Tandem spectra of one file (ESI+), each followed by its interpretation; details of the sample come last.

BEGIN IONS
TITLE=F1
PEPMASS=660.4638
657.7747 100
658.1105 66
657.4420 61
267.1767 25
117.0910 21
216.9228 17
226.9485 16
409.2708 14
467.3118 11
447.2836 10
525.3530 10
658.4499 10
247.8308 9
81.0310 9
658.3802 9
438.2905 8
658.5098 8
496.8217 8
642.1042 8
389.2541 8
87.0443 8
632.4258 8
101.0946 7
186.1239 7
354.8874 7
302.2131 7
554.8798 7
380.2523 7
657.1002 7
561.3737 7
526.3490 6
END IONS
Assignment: By mass alone: 117.0910 C6H13O2+, 87.0443 C4H7O2+. Observed at 596 s.

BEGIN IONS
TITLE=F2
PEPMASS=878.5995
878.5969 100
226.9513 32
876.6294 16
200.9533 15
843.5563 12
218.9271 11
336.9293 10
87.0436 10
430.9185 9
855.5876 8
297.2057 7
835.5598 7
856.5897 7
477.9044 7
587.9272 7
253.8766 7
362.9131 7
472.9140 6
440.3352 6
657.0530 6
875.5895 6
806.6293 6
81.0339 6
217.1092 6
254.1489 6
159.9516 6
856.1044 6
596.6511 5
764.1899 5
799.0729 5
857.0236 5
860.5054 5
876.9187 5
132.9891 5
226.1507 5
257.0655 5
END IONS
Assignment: By mass alone: 87.0436 C4H7O2+, 81.0339 C5H5O+. Observed at 596 s.

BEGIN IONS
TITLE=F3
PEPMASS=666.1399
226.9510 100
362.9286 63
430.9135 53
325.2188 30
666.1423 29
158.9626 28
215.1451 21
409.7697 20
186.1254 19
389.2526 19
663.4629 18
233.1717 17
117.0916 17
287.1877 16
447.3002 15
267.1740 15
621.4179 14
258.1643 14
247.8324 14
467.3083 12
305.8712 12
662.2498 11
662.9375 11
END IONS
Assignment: Likely inorganic or metal-containing ion. A better scan would help confirm this. Confidence 0.78. Observed at 597 s.

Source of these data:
Sample origin: Homo sapiens
Mass spectrometer: maXis
Run details: material: feces
Study: Danone fermentation study
Keywords: fecal, fermentation, fermented foods
Accession: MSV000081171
